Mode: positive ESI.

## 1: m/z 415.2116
1. 119.085,1.000 (C9H11+)
2. 133.068,0.220
3. 184.072,0.241
4. 229.048,0.362 (C13H9O4+)
5. 230.883,0.146
6. 237.077,0.318 (C12H13O5+)
7. 275.115,0.182
8. 354.237,0.203
9. 375.096,0.181
10. 396.163,0.240
-> Tentative composition C24H31O6+. It comes off at 127 s.
Candidates, with the chance of each: 0.30 Schizandrin, COc1cc2c(c(OC)c1OC)-c1c(cc(OC)c(OC)c1OC)CC(C)(O)C(C)C2 as [M+H-H2O]+; 0.05 Dimethyldibenzylidene sorbitol, Cc1ccc(C2OC3COC(c4ccc(C)c(C)c4)OC3C(C(O)CO)O2)cc1C as [M+H]+; 0.65 none of these

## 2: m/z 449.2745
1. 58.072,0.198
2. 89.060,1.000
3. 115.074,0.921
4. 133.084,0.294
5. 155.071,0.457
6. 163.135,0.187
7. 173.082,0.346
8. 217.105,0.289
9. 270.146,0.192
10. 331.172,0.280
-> Composition C22H41O9+; not identified further. It comes off at 131 s.

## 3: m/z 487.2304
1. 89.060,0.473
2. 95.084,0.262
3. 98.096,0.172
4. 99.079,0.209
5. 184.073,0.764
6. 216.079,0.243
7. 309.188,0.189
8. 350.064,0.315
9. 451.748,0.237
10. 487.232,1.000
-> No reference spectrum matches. No formula scored well. Low-mass fragments fit 98.096 C6H12N+, 89.060 C4H9O2+. It comes off at 133 s.

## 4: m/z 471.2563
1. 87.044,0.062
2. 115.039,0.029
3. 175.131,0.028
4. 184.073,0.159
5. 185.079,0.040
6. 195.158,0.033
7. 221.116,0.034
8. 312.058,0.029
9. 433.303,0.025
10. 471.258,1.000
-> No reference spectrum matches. No formula scored well. Low-mass fragments fit 115.039 C5H7O3+, 87.044 C4H7O2+. It comes off at 134 s.

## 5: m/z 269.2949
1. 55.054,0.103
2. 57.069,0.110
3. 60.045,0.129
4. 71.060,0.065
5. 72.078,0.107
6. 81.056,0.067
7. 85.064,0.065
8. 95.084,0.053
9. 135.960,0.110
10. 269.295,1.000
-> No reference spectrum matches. No formula scored well. Low-mass fragments fit 71.060 C3H7N2+, 60.045 C2H6NO+, 57.069 C4H9+, 55.054 C4H7+. It comes off at 138 s.

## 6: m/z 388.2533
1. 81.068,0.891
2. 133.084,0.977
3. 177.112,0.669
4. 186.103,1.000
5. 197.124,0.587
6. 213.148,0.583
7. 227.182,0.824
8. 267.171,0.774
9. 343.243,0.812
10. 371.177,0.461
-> Tentative composition C16H38NO9+. Much of the strong signal is not assigned to this ion. It comes off at 143 s.

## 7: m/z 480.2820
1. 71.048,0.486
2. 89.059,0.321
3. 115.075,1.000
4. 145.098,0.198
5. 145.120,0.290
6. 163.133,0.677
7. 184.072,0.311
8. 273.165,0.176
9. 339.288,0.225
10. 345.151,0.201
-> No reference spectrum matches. No formula scored well. Low-mass fragments fit 163.133 C8H19O3+, 89.059 C4H9O2+. It comes off at 147 s.

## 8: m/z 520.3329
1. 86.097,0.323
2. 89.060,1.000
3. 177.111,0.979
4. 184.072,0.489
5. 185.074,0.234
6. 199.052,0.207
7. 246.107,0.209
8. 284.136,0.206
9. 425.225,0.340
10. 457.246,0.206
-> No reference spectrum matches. No formula scored well. Low-mass fragments fit 89.060 C4H9O2+, 86.097 C5H12N+. It comes off at 149 s.

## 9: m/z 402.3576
1. 57.035,0.170
2. 57.069,0.505 (C4H9+)
3. 67.054,0.207 (C5H7+)
4. 69.071,0.255
5. 71.084,0.190
6. 83.085,0.162 (C6H11+)
7. 114.091,0.200
8. 193.097,0.178
9. 283.263,1.000 (C18H35O2+)
10. 284.268,0.320
-> Tentative composition C23H48NO4+. It comes off at 152 s.

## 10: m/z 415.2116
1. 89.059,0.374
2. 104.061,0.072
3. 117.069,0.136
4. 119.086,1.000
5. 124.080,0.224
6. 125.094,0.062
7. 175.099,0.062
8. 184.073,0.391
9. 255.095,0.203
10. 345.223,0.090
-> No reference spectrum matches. No formula scored well. Low-mass fragments fit 119.086 C9H11+, 89.059 C4H9O2+. It comes off at 155 s.

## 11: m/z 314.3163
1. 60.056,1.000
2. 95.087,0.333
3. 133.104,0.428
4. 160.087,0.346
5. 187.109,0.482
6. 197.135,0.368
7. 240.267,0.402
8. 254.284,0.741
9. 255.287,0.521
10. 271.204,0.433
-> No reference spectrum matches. No formula scored well. It comes off at 156 s.

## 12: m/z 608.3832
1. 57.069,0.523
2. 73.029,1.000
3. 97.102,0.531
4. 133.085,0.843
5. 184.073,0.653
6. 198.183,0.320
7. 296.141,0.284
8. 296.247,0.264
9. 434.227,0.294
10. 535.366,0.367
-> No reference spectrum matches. No formula scored well. Low-mass fragments fit 73.029 C3H5O2+, 57.069 C4H9+. It comes off at 156 s.

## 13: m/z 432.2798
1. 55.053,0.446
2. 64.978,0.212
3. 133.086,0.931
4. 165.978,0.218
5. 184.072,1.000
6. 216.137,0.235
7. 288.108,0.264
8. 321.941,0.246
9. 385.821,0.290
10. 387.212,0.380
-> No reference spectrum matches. No formula scored well. Low-mass fragments fit 133.086 C6H13O3+, 55.053 C4H7+. It comes off at 157 s.

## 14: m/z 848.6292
1. 57.032,0.172
2. 59.049,1.000 (C3H7O+)
3. 104.105,0.085
4. 115.076,0.135
5. 117.089,0.252
6. 184.068,0.089
7. 185.069,0.134 (C8H11NO4+•)
8. 251.120,0.144
9. 273.182,0.125
10. 733.404,0.083
-> [M+NH4]+ of C42H86O15, probably CC(O)COC(C)COC(C)COC(C)COC(C)COC(C)COC(C)COC(C)COC(C)COC(C)COC(C)COC(C)COC(C)COC(C)CO. Likely class: Organooxygen compounds. It comes off at 160 s.
Candidates for C42H86O15 [M+NH4]+, with the chance of each: 0.71 CC(O)COC(C)COC(C)COC(C)COC(C)COC(C)COC(C)COC(C)COC(C)COC(C)COC(C)COC(C)COC(C)COC(C)CO; 0.29 none of these

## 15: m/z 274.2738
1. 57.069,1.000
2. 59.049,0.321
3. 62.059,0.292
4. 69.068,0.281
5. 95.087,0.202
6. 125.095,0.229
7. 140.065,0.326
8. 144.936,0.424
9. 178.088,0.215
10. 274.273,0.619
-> Composition C16H36NO2+; not identified further. It comes off at 162 s.

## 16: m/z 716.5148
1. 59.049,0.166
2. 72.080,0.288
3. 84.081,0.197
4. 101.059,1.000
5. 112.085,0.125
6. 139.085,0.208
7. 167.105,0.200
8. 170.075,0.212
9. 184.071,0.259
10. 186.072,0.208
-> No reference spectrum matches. No formula scored well. Low-mass fragments fit 84.081 C5H10N+, 72.080 C4H10N+, 59.049 C3H7O+. It comes off at 162 s.

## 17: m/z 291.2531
1. 57.069,0.077
2. 58.074,0.090
3. 71.086,0.264 (C5H11+)
4. 85.101,0.210 (C6H13+)
5. 89.059,1.000
6. 130.066,0.086
7. 171.103,0.084
8. 262.904,0.160
9. 273.027,0.259
10. 274.890,0.036
-> Tentative composition C16H35O4+. This spectrum alone may not be enough to confirm it. It comes off at 165 s.
Candidates for C16H34O4 [M+H]+, with the chance of each: 0.16 2-[2-(2-decoxyethoxy)ethoxy]ethanol, CCCCCCCCCCOCCOCCOCCO; 0.84 none of these

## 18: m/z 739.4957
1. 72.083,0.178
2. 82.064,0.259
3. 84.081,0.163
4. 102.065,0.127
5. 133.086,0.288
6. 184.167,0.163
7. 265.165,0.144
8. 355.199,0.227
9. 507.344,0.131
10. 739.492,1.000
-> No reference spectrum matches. No formula scored well. Low-mass fragments fit 133.086 C6H13O3+, 102.065 C3H8N3O+, 84.081 C5H10N+, 82.064 C5H8N+. It comes off at 166 s.

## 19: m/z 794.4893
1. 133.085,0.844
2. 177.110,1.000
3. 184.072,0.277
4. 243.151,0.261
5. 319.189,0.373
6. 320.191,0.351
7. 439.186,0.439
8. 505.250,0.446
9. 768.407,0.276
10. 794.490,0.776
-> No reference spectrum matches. No formula scored well. It comes off at 169 s.

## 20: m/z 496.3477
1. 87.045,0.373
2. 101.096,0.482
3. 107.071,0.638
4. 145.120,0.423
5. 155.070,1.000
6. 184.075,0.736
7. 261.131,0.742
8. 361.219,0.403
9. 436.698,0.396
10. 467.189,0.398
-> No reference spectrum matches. No formula scored well. Low-mass fragments fit 155.070 C8H11O3+. It comes off at 172 s.

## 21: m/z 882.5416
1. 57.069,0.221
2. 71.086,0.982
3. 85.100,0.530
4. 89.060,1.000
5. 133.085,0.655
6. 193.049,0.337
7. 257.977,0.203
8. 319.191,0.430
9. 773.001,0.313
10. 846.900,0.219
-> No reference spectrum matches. No formula scored well. Low-mass fragments fit 89.060 C4H9O2+, 85.100 C6H13+. It comes off at 173 s.

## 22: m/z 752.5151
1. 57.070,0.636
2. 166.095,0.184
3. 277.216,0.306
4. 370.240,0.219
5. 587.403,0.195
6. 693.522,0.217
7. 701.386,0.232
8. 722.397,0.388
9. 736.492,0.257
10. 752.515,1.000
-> Composition C38H74NO13+; not identified further. A better scan would help confirm this. It comes off at 174 s.

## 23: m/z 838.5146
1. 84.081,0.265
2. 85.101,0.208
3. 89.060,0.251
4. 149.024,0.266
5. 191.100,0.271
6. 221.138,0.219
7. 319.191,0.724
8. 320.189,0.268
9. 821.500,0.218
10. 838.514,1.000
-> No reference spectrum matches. No formula scored well. Low-mass fragments fit 89.060 C4H9O2+, 85.101 C6H13+, 84.081 C5H10N+. It comes off at 175 s.

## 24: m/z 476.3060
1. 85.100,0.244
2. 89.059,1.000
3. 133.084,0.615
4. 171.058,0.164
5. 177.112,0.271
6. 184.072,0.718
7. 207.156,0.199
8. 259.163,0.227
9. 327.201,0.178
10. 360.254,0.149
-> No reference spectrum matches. No formula scored well. Low-mass fragments fit 89.059 C4H9O2+, 85.100 C6H13+. It comes off at 175 s.

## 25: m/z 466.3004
1. 89.059,0.549 (C4H9O2+)
2. 103.039,1.000 (C4H7O3+)
3. 145.123,0.418
4. 155.069,0.254
5. 157.085,0.294 (C8H13O3+)
6. 159.101,0.911 (C8H15O3+)
7. 163.132,0.770 (C8H19O3+)
8. 177.112,0.765 (C8H17O4+)
9. 184.073,0.262
10. 331.175,0.388
-> Ion C22H44NO9+, likely [M+NH4]+ of C22H40O9; structure open. It comes off at 175 s.

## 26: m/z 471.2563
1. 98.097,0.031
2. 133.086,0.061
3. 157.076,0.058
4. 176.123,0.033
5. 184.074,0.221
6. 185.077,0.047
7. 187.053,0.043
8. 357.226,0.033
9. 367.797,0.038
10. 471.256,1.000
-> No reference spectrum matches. No formula scored well. Low-mass fragments fit 157.076 C10H9N2+, 133.086 C6H13O3+, 98.097 C6H12N+. It comes off at 176 s.

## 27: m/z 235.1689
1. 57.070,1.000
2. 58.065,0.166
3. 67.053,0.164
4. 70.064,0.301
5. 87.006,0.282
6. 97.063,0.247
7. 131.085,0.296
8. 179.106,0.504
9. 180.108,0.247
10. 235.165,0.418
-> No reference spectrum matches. No formula scored well. Neutral losses: C4H8 to 179.106. Low-mass fragments fit 131.085 C10H11+, 58.065 C3H8N+, 57.070 C4H9+. It comes off at 179 s.

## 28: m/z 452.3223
1. 55.054,0.393 (C4H7+)
2. 57.070,0.675 (C4H9+ (piece *CCCC))
3. 83.049,0.093 (C5H7O+)
4. 83.084,0.102
5. 89.060,1.000 (C4H9O2+)
6. 101.096,0.079 (C6H13O+ (piece *CCOCCCC))
7. 107.070,0.091 (C4H11O3+)
8. 111.043,0.423 (C6H7O2+)
9. 155.070,0.769 (C8H11O3+)
10. 157.085,0.139 (C8H13O3+)
-> [M+NH4]+ of C22H42O8, probably Bis[2-(2-butoxyethoxy)ethyl] hexandioate, CCCCOCCOCCOC(=O)CCCCC(=O)OCCOCCOCCCC. It comes off at 184 s.
Candidates for C22H42O8 [M+NH4]+, with the chance of each: 0.77 Bis[2-(2-butoxyethoxy)ethyl] hexandioate, CCCCOCCOCCOC(=O)CCCCC(=O)OCCOCCOCCCC; 0.23 none of these

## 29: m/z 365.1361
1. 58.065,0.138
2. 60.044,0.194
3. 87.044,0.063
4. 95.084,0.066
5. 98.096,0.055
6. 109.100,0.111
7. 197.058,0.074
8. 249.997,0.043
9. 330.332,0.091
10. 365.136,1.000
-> Tentative composition C20H22NaO5+. A better scan would help confirm this. It comes off at 184 s.

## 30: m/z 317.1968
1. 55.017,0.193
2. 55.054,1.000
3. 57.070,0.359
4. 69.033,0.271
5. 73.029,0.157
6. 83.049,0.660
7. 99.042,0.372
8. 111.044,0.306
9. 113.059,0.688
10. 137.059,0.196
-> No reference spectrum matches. Formula candidates: C16H29O6+ (score 0.40, explains 65%); C17H25N4O2+ (score 0.20, explains 72%). Low-mass fragments fit 111.044 C6H7O2+, 73.029 C3H5O2+, 57.070 C4H9+, 55.054 C4H7+. It comes off at 192 s.

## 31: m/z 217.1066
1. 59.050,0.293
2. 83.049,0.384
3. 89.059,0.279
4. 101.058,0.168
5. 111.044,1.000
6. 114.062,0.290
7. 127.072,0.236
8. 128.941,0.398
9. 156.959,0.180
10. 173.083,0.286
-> Tentative composition C9H14N4NaO+. Much of the strong signal is not assigned to this ion. It comes off at 192 s.

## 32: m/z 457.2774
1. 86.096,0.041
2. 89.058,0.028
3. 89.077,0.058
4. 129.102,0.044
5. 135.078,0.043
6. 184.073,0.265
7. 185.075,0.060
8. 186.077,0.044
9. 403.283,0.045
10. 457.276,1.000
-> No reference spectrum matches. No formula scored well. Low-mass fragments fit 86.096 C5H12N+. It comes off at 197 s.

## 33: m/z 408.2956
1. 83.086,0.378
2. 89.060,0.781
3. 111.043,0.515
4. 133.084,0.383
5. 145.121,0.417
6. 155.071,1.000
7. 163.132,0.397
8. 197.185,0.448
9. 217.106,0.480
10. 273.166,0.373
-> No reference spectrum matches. No formula scored well. Low-mass fragments fit 89.060 C4H9O2+, 83.086 C6H11+. It comes off at 199 s.

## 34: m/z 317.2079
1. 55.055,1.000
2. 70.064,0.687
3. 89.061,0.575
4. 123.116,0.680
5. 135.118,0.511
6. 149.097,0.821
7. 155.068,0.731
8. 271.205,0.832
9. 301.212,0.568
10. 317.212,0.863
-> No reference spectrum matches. No formula scored well. Low-mass fragments fit 135.118 C10H15+, 123.116 C9H15+, 70.064 C4H8N+, 55.055 C4H7+. It comes off at 200 s.

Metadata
Organism or sample type: Tunicata
Acquired on: 6545 Q-TOF LC/MS
Preparation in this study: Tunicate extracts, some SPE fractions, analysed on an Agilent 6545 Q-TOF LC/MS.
This injection: method: Agilent 6545 Q-TOF LC/MS; material: tunicate
Data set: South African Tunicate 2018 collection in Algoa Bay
Tags: tunicate, Didemnum, lissoclinum, Proteobacteria, Natural Product, South African
